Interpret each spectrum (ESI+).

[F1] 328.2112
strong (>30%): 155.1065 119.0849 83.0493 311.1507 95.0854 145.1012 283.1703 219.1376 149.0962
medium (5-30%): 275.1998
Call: Ion formula probably C17H30NO5+. (p = 0.60). Eluted at 6.6 min.
Peaks:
  83.0493: C5H7O+
  95.0854: C7H11+
  119.0849: C9H11+
  145.1012: C11H13+ (C6H17NO5 lost)
  149.0962: C10H13O+ (C7H17NO4 lost)
  155.1065: C9H15O2+ (C8H15NO3 lost)
  219.1376: C14H19O2+ (C3H11NO3 lost)

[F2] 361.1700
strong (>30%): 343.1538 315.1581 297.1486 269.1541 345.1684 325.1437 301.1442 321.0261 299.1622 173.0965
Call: No formula scored well. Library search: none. Eluted at 6.5 min.

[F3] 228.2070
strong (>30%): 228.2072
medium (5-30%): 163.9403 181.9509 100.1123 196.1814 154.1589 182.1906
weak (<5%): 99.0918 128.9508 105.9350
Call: Mass differences fit CH4O to 196.1814. By mass alone: 154.1589 C10H20N+, 100.1123 C6H14N+, 99.0918 C5H11N2+. No formula scored well. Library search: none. Eluted at 6.3 min.

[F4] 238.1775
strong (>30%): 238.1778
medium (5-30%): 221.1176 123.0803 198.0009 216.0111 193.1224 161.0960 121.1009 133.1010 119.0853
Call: Ion formula probably C12H25NNaO2+. This scan alone may not settle the call. Eluted at 6.7 min.

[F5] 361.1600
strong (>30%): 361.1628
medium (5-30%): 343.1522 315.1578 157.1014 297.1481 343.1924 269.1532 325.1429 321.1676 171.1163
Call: Ion formula probably C18H26NaO6+. This scan alone may not settle the call. (p = 0.78). Eluted at 6.6 min.
Peaks:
  157.1014: C12H13+
  171.1163: C13H15+ (C5H11NaO6 lost)
  269.1532: C18H21O2+ (H5NaO4 lost)
  297.1481: C17H22NaO3+ (CH2O2 + H2O lost)
  315.1578: C17H24NaO4+ (CH2O2 lost)
  343.1522: C18H24NaO5+ (H2O lost)
  361.1628: precursor

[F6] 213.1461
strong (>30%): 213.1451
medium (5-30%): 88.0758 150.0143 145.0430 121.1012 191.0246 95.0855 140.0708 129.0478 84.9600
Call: Composition C10H22NaO3+; not identified further. This ion alone may not settle the call. Eluted at 6.7 min.

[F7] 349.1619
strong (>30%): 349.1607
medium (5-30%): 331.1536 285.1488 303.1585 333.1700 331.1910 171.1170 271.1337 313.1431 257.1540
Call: Mass differences fit CH2O2 to 303.1585. Candidate ion formulas, none certain: C19H25O6+, score 0.63. The first would be C19H24O6 as [M+H]+. Under C19H25O6+: main product ions: 331.1536 C19H23O5+, 313.1431 C19H21O4+, 303.1585 C18H23O4+, 285.1488 C18H21O3+, 271.1337 C17H19O3+, 257.1540 C17H21O2+, 171.1170 C13H15+. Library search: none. Eluted at 6.7 min.

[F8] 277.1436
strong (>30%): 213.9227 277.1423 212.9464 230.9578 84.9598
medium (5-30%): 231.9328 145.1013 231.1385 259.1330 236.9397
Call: Composition C16H21O4+; not identified further. This scan alone may not settle the call. Some main peaks are unassigned, so the spectrum may be mixed. Eluted at 6.5 min.

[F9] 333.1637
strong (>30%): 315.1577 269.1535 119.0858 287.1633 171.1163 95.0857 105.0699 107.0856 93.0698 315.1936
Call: By mass alone: 171.1163 C13H15+, 119.0858 C9H11+, 107.0856 C8H11+, 105.0699 C8H9+, 95.0857 C7H11+, 93.0698 C7H9+. No formula scored well. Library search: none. Eluted at 6.8 min.

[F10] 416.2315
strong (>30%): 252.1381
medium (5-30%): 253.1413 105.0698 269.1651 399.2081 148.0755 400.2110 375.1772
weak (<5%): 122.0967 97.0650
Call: Tentatively Molleurea A, O=C(NCCc1ccccc1)NCCc1ccccc1C(=O)NCCc1ccccc1 or a related isomer (C26H29N3O2, [M+H]+). This scan alone may not settle the call. (p = 0.50). Eluted at 6.7 min.
Peaks:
  105.0698: C8H9+
  148.0755: C9H10NO+
  252.1381: C17H18NO+ (C9H12N2O lost)
  269.1651: C17H21N2O+ (C9H9NO lost)
  399.2081: C26H27N2O2+ (NH3 lost)
Chance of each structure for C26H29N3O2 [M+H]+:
  0.38 Molleurea A, O=C(NCCc1ccccc1)NCCc1ccccc1C(=O)NCCc1ccccc1
  0.03 NCCc1ccccc1C(=O)NCCc1ccccc1C(=O)NCCc1ccccc1 (in silico)
  0.59 something else

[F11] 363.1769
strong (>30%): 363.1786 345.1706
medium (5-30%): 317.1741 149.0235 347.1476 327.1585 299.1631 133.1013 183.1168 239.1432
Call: Ion formula probably C18H28NaO6+. (p = 0.83). Eluted at 6.7 min.
Peaks:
  133.1013: C10H13+
  149.0235: C8H5O3+
  183.1168: C14H15+ (C4H13NaO6 lost)
  239.1432: C17H19O+ (CH9NaO5 lost)
  299.1631: C17H24NaO3+ (CH2O2 + H2O lost)
  317.1741: C17H26NaO4+ (CH2O2 lost)
  347.1476: C17H24NaO6+ (CH4 lost)
  363.1786: precursor

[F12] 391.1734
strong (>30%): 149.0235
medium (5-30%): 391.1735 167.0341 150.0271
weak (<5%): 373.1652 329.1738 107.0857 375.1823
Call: Ion C21H27O7+, likely [M+H]+ of C21H26O7; structure open. This scan alone may not settle the call. (p = 0.73). Eluted at 6.3 min.
Peaks:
  149.0235: C8H5O3+
  167.0341: C8H7O4+
  391.1735: precursor

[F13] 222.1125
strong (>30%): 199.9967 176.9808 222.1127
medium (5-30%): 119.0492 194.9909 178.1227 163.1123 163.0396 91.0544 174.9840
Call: Ion formula probably C12H16NO3+. This scan alone may not settle the call. Some main peaks are unassigned, so the spectrum may be mixed. Eluted at 6.5 min.

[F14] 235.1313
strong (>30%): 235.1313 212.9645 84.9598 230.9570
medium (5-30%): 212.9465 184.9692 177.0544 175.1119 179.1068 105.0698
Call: Ion C14H19O3+, likely [M+H]+ of C14H18O3; structure open. Eluted at 6.8 min.

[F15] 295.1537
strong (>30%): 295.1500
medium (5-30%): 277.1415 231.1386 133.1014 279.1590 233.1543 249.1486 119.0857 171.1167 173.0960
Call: Mass differences fit CH2O2 to 249.1486, CH2O2 + H2O to 231.1386, C6H10O5 to 133.1014. By mass alone: 171.1167 C13H15+, 133.1014 C10H13+, 119.0857 C9H11+. No formula scored well. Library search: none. Eluted at 6.5 min.

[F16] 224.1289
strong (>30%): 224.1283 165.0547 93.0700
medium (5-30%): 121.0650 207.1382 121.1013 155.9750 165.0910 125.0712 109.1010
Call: Ion formula probably C12H18NO3+. (p = 0.63). Eluted at 6.7 min.
Peaks:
  93.0700: C7H9+ (C5H9NO3 lost)
  109.1010: C8H13+ (C4H5NO3 lost)
  121.0650: C8H9O+ (C4H9NO2 lost)
  121.1013: C9H13+ (C3H5NO3 lost)
  165.0547: C9H9O3+ (C3H9N lost)
  165.0910: C10H13O2+ (C2H5NO lost)
  224.1283: precursor

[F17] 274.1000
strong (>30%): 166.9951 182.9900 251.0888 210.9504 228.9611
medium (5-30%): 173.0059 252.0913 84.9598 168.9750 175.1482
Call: No formula scored well. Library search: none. Eluted at 6.8 min.

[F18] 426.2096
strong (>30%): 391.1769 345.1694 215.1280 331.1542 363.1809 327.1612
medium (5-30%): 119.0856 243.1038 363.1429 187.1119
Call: Ion C21H32NO8+, likely [M+NH4]+ of C21H28O8; structure open. This scan alone may not settle the call. (p = 0.86). Eluted at 6.4 min.
Peaks:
  119.0856: C9H11+
  187.1119: C13H15O+
  215.1280: C11H19O4+
  327.1612: C20H23O4+ (CH9NO4 lost)
  331.1542: C19H23O5+ (C2H9NO3 lost)
  345.1694: C20H25O5+ (CH7NO3 lost)
  363.1429: C19H23O7+ (C2H9NO lost)
  363.1809: C20H27O6+ (CH5NO2 lost)
  391.1769: C21H27O7+ (H2O + NH3 lost)

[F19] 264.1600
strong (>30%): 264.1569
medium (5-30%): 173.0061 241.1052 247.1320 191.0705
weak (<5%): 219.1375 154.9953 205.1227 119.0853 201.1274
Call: By mass alone: 119.0853 C9H11+. No formula scored well. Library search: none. Eluted at 6.5 min.

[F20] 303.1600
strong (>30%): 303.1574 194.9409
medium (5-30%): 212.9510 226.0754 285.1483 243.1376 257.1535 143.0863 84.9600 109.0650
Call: Composition C18H23O4+; not identified further. This scan alone may not settle the call. Eluted at 6.7 min.

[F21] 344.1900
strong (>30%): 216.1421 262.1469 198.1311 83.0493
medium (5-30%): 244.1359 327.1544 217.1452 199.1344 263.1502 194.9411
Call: Ion C17H30NO4S+, likely [M+H]+ of C17H29NO4S; structure open. (p = 0.83). Eluted at 6.7 min.
Peaks:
  83.0493: C5H7O+
  198.1311: C11H20NS+ (C6H10O4 lost)
  216.1421: C11H22NOS+ (C6H8O3 lost)
  244.1359: C12H22NO2S+ (C5H8O2 lost)
  262.1469: C12H24NO3S+ (C5H6O lost)

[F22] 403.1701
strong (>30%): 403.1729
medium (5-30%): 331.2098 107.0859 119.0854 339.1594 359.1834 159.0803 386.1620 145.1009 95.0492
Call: Ion formula probably C20H28NaO7+. This scan alone may not settle the call. (p = 0.75). Eluted at 6.4 min.
Peaks:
  95.0492: C6H7O+
  107.0859: C8H11+
  119.0854: C9H11+
  145.1009: C11H13+
  159.0803: C11H11O+
  359.1834: C19H28NaO5+ (CO2 lost)
  403.1729: precursor

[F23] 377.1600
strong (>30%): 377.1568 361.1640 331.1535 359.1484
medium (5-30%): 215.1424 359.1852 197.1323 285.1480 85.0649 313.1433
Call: Composition C20H25O7+; not identified further. (p = 1.00). Eluted at 6.5 min.
Peaks:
  85.0649: C5H9O+
  197.1323: C15H17+ (C5H8O7 lost)
  215.1424: C15H19O+ (C5H6O6 lost)
  285.1480: C18H21O3+ (C2H4O4 lost)
  313.1433: C19H21O4+ (CH2O2 + H2O lost)
  331.1535: C19H23O5+ (CH2O2 lost)
  359.1484: C20H23O6+ (H2O lost)
  377.1568: precursor

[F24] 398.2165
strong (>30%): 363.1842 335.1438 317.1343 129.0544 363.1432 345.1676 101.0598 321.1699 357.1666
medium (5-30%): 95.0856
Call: Ion formula probably C20H32NO7+. (p = 0.83). Eluted at 6.7 min.
Peaks:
  95.0856: C7H11+
  101.0598: C5H9O2+
  129.0544: C6H9O3+
  321.1699: C18H25O5+ (C2H7NO2 lost)
  345.1676: C20H25O5+ (2 H2O + NH3 lost)

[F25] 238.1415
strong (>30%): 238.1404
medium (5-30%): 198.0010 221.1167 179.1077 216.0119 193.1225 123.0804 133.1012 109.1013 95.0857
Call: Ion C11H21NNaO3+, likely [M+Na]+ of C11H21NO3; structure open. This ion alone may not settle the call. (p = 0.91). Eluted at 6.6 min.
Peaks:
  95.0857: C7H11+ (C4H10NNaO3 lost)
  109.1013: C8H13+ (C3H8NNaO3 lost)
  123.0804: C8H11O+ (C3H10NNaO2 lost)
  133.1012: C10H13+ (CH8NNaO3 lost)
  179.1077: C11H15O2+ (H6NNaO lost)
  238.1404: precursor

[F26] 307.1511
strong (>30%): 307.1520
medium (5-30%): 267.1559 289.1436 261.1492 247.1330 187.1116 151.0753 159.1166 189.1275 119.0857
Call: Ion formula probably C15H24NaO5+. (p = 0.89). Eluted at 6.4 min.
Peaks:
  119.0857: C9H11+ (C6H13NaO5 lost)
  151.0753: C9H11O2+ (C6H13NaO3 lost)
  159.1166: C12H15+ (C3H9NaO5 lost)
  187.1116: C13H15O+ (C2H9NaO4 lost)
  189.1275: C13H17O+ (C2H7NaO4 lost)
  247.1330: C15H19O3+ (H5NaO2 lost)
  307.1520: precursor

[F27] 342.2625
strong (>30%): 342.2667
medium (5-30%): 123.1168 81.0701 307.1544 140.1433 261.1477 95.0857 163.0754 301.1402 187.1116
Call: Composition C19H36NO4+; not identified further. This scan alone may not settle the call. (p = 0.90). Eluted at 6.3 min.
Peaks:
  81.0701: C6H9+
  95.0857: C7H11+
  123.1168: C9H15+
  140.1433: C9H18N+
  163.0754: C10H11O2+ (C9H25NO2 lost)
  187.1116: C13H15O+ (C6H21NO3 lost)
  342.2667: precursor

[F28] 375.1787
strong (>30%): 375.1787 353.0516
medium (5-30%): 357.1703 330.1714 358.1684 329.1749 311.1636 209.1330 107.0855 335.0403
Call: Composition C21H27O6+; not identified further. This scan alone may not settle the call. (p = 0.93). Eluted at 6.6 min.
Peaks:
  107.0855: C8H11+
  209.1330: C16H17+ (C5H10O6 lost)
  311.1636: C20H23O3+ (CH2O2 + H2O lost)
  329.1749: C20H25O4+ (CH2O2 lost)
  357.1703: C21H25O5+ (H2O lost)
  375.1787: precursor

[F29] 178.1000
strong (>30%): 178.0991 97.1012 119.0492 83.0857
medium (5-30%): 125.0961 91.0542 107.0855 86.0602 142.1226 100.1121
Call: [M+H]+ of C8H16ClNO; best candidate, uncertain: 8-chlorooctanamide, NC(=O)CCCCCCCCl. (p = 0.52). Eluted at 6.6 min.
Peaks:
  83.0857: C6H11+ (C2H6ClNO lost)
  86.0602: C4H8NO+ (C4H9Cl lost)
  97.1012: C7H13+ (CH4ClNO lost)
  100.1121: C6H14N+ (C2H3ClO lost)
  142.1226: C8H16NO+ (HCl lost)
  178.0991: precursor
Chance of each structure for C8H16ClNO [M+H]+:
  0.52 8-chlorooctanamide, NC(=O)CCCCCCCCl
  0.48 something else

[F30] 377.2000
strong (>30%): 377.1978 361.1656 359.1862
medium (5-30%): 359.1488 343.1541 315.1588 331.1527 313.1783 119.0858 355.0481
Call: By mass alone: 119.0858 C9H11+. No formula scored well. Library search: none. Eluted at 6.7 min.

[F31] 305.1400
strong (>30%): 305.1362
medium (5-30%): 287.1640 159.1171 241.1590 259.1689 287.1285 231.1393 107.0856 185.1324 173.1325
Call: Composition C17H21O5+; not identified further. May be an in-source fragment. (p = 0.91). Eluted at 6.6 min.
Peaks:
  107.0856: C8H11+ (C9H10O5 lost)
  159.1171: C12H15+ (C5H6O5 lost)
  173.1325: C13H17+ (C4H4O5 lost)
  185.1324: C14H17+ (C3H4O5 lost)
  231.1393: C15H19O2+ (C2H2O3 lost)
  287.1285: C17H19O4+ (H2O lost)
  305.1362: precursor

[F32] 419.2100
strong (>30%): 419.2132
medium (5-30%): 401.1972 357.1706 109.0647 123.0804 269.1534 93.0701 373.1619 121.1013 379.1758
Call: By mass alone: 121.1013 C9H13+, 93.0701 C7H9+. Candidate ion formulas, none certain: C21H28FN4O4+, score 0.20. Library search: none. Eluted at 6.6 min.

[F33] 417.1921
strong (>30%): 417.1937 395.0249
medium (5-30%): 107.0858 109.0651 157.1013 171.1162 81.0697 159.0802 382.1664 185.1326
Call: Ion formula probably C23H29O7+. This scan alone may not settle the call. (p = 0.71). Eluted at 6.4 min.
Peaks:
  81.0697: C6H9+
  107.0858: C8H11+
  109.0651: C7H9O+
  157.1013: C12H13+
  159.0802: C11H11O+
  171.1162: C13H15+
  185.1326: C14H17+
  417.1937: precursor

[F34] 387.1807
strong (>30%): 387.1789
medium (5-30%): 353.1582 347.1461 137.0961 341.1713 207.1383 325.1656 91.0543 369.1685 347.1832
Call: Ion C22H27O6+, likely [M+H]+ of C22H26O6; structure open. (p = 0.77). Eluted at 6.4 min.
Peaks:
  91.0543: C7H7+
  137.0961: C9H13O+
  207.1383: C13H19O2+ (C9H8O4 lost)
  369.1685: C22H25O5+ (H2O lost)
  387.1789: precursor

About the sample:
Source given for the study: environmental samples
Acquired on: Q Exactive
Preparation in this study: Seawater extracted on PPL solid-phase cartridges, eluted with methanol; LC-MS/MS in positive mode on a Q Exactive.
Extract: PPL solid-phase extraction
Method: positive mode
Material: seawater dissolved organic matter
Project: Marine DOM Hawaii K-Bay Survey
